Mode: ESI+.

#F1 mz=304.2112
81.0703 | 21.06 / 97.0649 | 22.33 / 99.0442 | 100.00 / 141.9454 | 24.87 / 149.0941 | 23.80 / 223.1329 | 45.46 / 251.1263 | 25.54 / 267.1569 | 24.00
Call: Tentative composition C15H30NO5+. Retention time: 2.6 min.
Annotated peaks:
  81.0703 C6H9+
  97.0649 C6H9O+
  99.0442 C5H7O2+
  223.1329 C13H19O3+ (C2H11NO2 lost)

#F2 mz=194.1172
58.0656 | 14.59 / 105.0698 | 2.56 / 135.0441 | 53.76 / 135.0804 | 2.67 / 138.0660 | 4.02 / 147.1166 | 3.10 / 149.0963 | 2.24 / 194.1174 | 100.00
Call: [M]+ of C11H16NO2; a weak lead is (4-carboxyphenyl)methyl-trimethylazanium, C[N+](C)(C)Cc1ccc(C(=O)O)cc1 or something close to it. Retention time: 2.6 min.
Ranked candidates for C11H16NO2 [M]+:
  (4-carboxyphenyl)methyl-trimethylazanium, C[N+](C)(C)Cc1ccc(C(=O)O)cc1: 0.34
  (3-carboxyphenyl)methyl-trimethylazanium, C[N+](C)(C)Cc1cccc(C(=O)O)c1: 0.06
  other: 0.60
Annotated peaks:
  58.0656 C3H8N+
  105.0698 C8H9+ (C3H7NO2 lost)
  135.0441 C8H7O2+ (C3H9N lost)
  135.0804 C9H11O+ (C2H5NO lost)
  149.0963 C10H13O+ (CH3NO lost)
  194.1174 C11H16NO2+ (precursor)

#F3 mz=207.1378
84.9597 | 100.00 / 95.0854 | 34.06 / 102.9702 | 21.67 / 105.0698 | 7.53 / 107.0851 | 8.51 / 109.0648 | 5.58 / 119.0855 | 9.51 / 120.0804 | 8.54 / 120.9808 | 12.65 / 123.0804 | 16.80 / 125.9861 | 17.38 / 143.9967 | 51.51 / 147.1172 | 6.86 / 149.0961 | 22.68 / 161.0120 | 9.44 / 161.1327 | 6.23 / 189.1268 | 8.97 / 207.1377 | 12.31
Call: Composition C13H19O2+; not identified further. Some main peaks are unassigned, so the spectrum may be mixed. Retention time: 2.6 min.

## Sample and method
Species: Homo sapiens
MS platform: Q Exactive
Preparation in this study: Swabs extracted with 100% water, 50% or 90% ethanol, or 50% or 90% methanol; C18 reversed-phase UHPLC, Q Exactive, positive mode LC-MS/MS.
Sample metadata: dilution factor: DF10; material: feces; dose: 1 mg feces; method: C18 RP-UHPLC Q Exactive positive
Data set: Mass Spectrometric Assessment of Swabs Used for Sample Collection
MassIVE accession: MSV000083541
